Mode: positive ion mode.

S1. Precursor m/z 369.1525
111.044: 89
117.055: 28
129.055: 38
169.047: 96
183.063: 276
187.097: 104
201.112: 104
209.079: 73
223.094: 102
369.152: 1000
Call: Small ions: 129.055 C6H9O3+, 117.055 C5H9O3+, 111.044 C6H7O2+. No confident formula. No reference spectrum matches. Retention time: 7.5 min.

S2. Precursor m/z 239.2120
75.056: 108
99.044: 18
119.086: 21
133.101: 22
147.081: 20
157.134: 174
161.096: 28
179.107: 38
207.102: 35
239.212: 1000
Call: Small ions: 157.134 C8H17N2O+, 75.056 C2H7N2O+. No confident formula. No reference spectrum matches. Retention time: 6.9 min.

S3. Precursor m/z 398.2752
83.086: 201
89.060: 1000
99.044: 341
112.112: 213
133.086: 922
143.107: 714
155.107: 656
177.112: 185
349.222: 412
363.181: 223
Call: Small ions: 155.107 C9H15O2+, 143.107 C8H15O2+, 133.086 C6H13O3+, 112.112 C7H14N+, 99.044 C5H7O2+, 89.060 C4H9O2+, 83.086 C6H11+. Possible markers: 133.086 (polyethylene glycol unit), 89.060 (polyethylene glycol unit). No confident formula. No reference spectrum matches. Retention time: 7.2 min.

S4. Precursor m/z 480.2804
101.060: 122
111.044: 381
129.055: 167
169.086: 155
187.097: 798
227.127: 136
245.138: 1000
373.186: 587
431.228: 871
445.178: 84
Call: Small ions: 169.086 C9H13O3+, 129.055 C6H9O3+, 111.044 C6H7O2+, 101.060 C5H9O2+. No confident formula. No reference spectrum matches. Retention time: 7.4 min.

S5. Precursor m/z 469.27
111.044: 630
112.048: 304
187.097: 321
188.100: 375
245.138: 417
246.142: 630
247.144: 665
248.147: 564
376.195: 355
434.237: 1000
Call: Small ions: 111.044 C6H7O2+. No confident formula. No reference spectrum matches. Retention time: 7.3 min.

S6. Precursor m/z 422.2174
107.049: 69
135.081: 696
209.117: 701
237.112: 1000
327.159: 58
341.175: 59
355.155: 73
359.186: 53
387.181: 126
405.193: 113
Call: Small ions: 135.081 C9H11O+, 107.049 C7H7O+. No confident formula. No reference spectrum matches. Retention time: 7.7 min.

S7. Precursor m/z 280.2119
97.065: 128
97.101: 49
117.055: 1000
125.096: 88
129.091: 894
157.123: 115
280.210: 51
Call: No confident formula. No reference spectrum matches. Retention time: 7.1 min.

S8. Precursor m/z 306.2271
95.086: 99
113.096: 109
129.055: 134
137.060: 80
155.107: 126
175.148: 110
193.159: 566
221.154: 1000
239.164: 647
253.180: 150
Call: Small ions: 113.096 C7H13O+, 95.086 C7H11+. No confident formula. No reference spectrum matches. Retention time: 7.2 min.

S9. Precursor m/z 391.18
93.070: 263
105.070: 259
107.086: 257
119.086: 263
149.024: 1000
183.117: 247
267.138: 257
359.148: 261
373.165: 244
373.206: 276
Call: Small ions: 119.086 C9H11+, 107.086 C8H11+, 105.070 C8H9+, 93.070 C7H9+. No confident formula. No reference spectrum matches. Retention time: 7.8 min.

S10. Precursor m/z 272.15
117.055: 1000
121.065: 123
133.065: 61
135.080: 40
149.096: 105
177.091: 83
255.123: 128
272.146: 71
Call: Small ions: 149.096 C10H13O+, 121.065 C8H9O+, 117.055 C5H9O3+. No confident formula. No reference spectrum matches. Retention time: 7.7 min.

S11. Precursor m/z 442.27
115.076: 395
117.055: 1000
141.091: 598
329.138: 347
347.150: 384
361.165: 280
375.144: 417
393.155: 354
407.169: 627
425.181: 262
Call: Small ions: 141.091 C8H13O2+, 117.055 C5H9O3+, 115.076 C6H11O2+. No confident formula. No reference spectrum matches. Retention time: 6.6 min.

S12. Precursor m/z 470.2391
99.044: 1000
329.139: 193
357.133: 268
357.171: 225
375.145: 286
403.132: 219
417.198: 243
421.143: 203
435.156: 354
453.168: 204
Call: Small ions: 99.044 C5H7O2+. No confident formula. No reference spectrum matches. Retention time: 6.5 min.

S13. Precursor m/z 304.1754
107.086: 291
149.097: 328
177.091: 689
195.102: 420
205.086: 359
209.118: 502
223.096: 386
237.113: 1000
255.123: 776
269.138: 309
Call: Small ions: 107.086 C8H11+. No confident formula. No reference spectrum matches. Retention time: 6.9 min.

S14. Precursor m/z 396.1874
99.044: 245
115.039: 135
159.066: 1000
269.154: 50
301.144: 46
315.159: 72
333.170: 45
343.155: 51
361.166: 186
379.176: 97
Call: Small ions: 159.066 C7H11O4+, 115.039 C5H7O3+, 99.044 C5H7O2+. No confident formula. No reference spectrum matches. Retention time: 6.4 min.

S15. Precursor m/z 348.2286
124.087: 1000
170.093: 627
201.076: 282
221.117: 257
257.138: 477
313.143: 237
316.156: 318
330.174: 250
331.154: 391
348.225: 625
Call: Small ions: 170.093 C7H12N3O2+, 124.087 C6H10N3+. No confident formula. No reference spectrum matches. Retention time: 7.4 min.

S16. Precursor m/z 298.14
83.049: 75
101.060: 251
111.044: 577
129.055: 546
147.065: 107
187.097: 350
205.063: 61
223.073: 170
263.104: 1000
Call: Small ions: 147.065 C6H11O4+, 129.055 C6H9O3+, 111.044 C6H7O2+, 101.060 C5H9O2+, 83.049 C5H7O+. No confident formula. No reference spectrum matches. Retention time: 7.4 min.

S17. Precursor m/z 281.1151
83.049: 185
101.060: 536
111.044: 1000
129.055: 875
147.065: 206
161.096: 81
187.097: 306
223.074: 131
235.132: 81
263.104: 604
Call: Small ions: 147.065 C6H11O4+, 129.055 C6H9O3+, 111.044 C6H7O2+, 101.060 C5H9O2+, 83.049 C5H7O+. No confident formula. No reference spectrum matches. Retention time: 7.4 min.

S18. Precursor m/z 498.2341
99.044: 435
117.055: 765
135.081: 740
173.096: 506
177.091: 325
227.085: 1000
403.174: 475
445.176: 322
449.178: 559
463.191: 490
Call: Small ions: 135.081 C9H11O+, 117.055 C5H9O3+, 99.044 C5H7O2+. No confident formula. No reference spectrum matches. Retention time: 7.4 min.

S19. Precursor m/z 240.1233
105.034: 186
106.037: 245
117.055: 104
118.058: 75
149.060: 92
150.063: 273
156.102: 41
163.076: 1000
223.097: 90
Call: Small ions: 117.055 C5H9O3+. No confident formula. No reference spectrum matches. Retention time: 7.6 min.

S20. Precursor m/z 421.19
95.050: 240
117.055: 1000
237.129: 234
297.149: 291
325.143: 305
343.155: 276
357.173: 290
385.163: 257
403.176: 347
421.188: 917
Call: Small ions: 117.055 C5H9O3+, 95.050 C6H7O+. No confident formula. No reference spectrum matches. Retention time: 6.4 min.

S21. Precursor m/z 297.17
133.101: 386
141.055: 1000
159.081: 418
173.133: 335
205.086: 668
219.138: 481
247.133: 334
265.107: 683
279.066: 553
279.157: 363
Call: Small ions: 173.133 C13H17+, 141.055 C7H9O3+, 133.101 C10H13+. No confident formula. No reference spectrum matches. Retention time: 7.5 min.

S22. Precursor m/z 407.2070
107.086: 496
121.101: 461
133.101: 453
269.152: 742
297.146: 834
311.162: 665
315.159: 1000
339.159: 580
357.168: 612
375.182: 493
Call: Small ions: 133.101 C10H13+, 121.101 C9H13+, 107.086 C8H11+. No confident formula. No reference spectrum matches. Retention time: 7.6 min.

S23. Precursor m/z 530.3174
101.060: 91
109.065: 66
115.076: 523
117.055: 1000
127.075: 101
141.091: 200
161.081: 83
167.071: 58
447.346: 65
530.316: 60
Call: Small ions: 167.071 C9H11O3+, 161.081 C7H13O4+, 141.091 C8H13O2+, 127.075 C7H11O2+, 117.055 C5H9O3+, 115.076 C6H11O2+, 109.065 C7H9O+, 101.060 C5H9O2+. No confident formula. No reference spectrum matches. Retention time: 6.8 min.

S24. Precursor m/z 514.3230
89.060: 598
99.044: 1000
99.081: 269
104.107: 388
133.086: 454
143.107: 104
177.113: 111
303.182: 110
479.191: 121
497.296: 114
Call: Small ions: 143.107 C8H15O2+, 133.086 C6H13O3+, 104.107 C5H14NO+, 99.081 C6H11O+, 99.044 C5H7O2+, 89.060 C4H9O2+. Possible markers: 133.086 (polyethylene glycol unit), 104.107 (choline), 89.060 (polyethylene glycol unit). No confident formula. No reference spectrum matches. Retention time: 6.5 min.

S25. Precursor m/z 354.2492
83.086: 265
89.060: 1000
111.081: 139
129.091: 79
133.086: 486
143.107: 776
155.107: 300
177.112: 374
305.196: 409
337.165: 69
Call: Small ions: 143.107 C8H15O2+, 133.086 C6H13O3+, 129.091 C7H13O2+, 111.081 C7H11O+, 89.060 C4H9O2+, 83.086 C6H11+. Possible markers: 133.086 (polyethylene glycol unit), 89.060 (polyethylene glycol unit). No confident formula. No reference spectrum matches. Retention time: 7.0 min.

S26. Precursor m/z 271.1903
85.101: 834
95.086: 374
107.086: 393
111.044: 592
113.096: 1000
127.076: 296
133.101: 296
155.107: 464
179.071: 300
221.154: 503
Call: Small ions: 155.107 C9H15O2+, 127.076 C7H11O2+, 113.096 C7H13O+, 111.044 C6H7O2+, 107.086 C8H11+, 95.086 C7H11+, 85.101 C6H13+. No confident formula. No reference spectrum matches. Retention time: 7.3 min.

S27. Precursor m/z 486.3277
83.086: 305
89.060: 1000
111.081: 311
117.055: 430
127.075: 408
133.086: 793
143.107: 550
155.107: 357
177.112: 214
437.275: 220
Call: Small ions: 155.107 C9H15O2+, 143.107 C8H15O2+, 133.086 C6H13O3+, 127.075 C7H11O2+, 117.055 C5H9O3+, 111.081 C7H11O+, 89.060 C4H9O2+, 83.086 C6H11+. Possible markers: 133.086 (polyethylene glycol unit), 89.060 (polyethylene glycol unit). No confident formula. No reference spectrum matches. Retention time: 7.1 min.

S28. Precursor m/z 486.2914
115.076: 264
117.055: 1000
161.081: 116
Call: Small ions: 161.081 C7H13O4+, 117.055 C5H9O3+, 115.076 C6H11O2+. No confident formula. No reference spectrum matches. Retention time: 6.9 min.

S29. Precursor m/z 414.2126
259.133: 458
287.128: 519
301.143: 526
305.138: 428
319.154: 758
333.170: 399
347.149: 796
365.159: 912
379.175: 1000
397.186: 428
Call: No confident formula. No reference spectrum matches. Retention time: 7.7 min.

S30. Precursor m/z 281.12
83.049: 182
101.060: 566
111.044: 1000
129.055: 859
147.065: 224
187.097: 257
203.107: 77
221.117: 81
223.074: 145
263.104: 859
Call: Small ions: 129.055 C6H9O3+, 111.044 C6H7O2+, 101.060 C5H9O2+, 83.049 C5H7O+. No confident formula. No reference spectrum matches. Retention time: 7.6 min.

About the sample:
Source given for the study: environmental samples
Mass spectrometer: Q Exactive
Preparation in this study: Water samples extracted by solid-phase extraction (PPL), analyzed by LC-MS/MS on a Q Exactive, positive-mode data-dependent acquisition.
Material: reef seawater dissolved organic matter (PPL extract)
Extract: solid-phase extraction (PPL)
Setting: coral reef, Moorea
Title: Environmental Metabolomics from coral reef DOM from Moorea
